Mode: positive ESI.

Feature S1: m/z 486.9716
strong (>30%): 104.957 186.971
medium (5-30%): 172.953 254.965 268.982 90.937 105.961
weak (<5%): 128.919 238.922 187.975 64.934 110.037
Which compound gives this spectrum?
Likely inorganic or metal-containing ion. Estimated probability 0.80. Observed at 568 s.

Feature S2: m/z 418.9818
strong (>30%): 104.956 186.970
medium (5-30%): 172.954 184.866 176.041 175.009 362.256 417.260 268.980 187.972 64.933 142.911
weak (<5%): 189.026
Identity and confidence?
Likely inorganic or metal-containing ion. Estimated probability 0.80. Observed at 487 s.

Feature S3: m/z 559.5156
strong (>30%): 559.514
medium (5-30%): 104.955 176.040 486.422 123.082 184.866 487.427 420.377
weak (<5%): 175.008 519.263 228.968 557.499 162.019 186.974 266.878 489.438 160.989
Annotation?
Likely inorganic or metal-containing ion. This scan alone may not settle the call. Estimated probability 0.77. Observed at 486 s.

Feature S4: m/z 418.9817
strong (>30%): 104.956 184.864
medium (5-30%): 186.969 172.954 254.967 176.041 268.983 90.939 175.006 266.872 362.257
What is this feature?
Likely inorganic or metal-containing ion. Estimated probability 0.80. Observed at 446 s.

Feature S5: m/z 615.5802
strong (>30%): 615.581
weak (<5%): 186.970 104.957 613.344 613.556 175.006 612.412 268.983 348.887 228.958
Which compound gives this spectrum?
Likely inorganic or metal-containing ion. Estimated probability 0.65. Observed at 544 s.

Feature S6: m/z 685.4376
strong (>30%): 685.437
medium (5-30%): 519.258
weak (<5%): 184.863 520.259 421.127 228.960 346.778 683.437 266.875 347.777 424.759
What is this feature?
Tentative composition C42H63NaO4P+. This ion alone may not settle the call. Observed at 410 s.

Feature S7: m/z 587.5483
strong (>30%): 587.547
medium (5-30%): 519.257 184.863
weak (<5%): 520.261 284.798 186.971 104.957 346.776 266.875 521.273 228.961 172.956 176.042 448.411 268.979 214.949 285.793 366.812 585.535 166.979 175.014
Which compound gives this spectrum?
Likely inorganic or metal-containing ion. This scan alone may not settle the call. Estimated probability 0.78. Observed at 423 s.

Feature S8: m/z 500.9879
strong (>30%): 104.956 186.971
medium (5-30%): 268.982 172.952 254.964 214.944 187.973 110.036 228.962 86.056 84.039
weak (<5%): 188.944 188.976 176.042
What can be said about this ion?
Likely inorganic or metal-containing ion. Estimated probability 0.80. Observed at 569 s.

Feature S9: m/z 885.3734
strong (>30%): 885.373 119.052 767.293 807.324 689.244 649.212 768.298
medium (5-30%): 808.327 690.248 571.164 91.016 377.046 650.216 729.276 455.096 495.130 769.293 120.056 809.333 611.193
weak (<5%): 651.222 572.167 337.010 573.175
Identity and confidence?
Tentative composition C42H61O20+. This ion alone may not settle the call. Estimated probability 0.68. Observed at 395 s.
Fragment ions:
  455.096 = C23H19O10+
  571.164 = C25H31O15+
  649.212 = C31H37O15+
  767.293 = C40H47O15+
  769.293 = C36H49O18+
  807.324 = C36H55O20+
  885.373 = C42H61O20+ precursor

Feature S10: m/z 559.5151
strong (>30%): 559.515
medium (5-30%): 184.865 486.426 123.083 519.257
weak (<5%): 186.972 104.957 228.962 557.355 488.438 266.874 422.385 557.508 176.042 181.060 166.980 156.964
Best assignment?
Likely inorganic or metal-containing ion. This scan alone may not settle the call. Estimated probability 0.78. Observed at 548 s.

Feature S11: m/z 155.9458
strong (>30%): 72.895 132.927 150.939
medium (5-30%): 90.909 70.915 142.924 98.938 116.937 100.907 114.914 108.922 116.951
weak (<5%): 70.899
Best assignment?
Likely inorganic or metal-containing ion. Estimated probability 0.80. Observed at 572 s.

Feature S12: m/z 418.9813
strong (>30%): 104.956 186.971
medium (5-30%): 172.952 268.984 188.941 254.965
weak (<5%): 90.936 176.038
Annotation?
Likely inorganic or metal-containing ion. Estimated probability 0.80. Observed at 568 s.

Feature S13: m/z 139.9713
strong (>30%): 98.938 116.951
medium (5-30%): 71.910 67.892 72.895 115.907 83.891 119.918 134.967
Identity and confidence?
Likely inorganic or metal-containing ion. Estimated probability 0.80. Observed at 582 s.

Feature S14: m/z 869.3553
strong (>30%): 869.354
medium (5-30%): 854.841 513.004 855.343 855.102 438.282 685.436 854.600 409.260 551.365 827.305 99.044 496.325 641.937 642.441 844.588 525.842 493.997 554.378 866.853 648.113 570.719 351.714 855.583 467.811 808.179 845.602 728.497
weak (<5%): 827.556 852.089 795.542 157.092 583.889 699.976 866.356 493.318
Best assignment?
Mass differences fit C3H6 to 827.305. By mass alone: 99.044 C5H7O2+. Observed at 519 s.

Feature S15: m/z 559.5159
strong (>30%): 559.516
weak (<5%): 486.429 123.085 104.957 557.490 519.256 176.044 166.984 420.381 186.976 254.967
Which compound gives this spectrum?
Likely inorganic or metal-containing ion. This scan alone may not settle the call. Estimated probability 0.78. Observed at 511 s.

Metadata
Sample origin: Paenibacillus
MS platform: impact HD
Run details: material: bacterial culture extract; time: 96 h; medium: Nutrient Broth
Project: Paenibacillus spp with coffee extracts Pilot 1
Tags: Paenibacillus, Coffee
Accession: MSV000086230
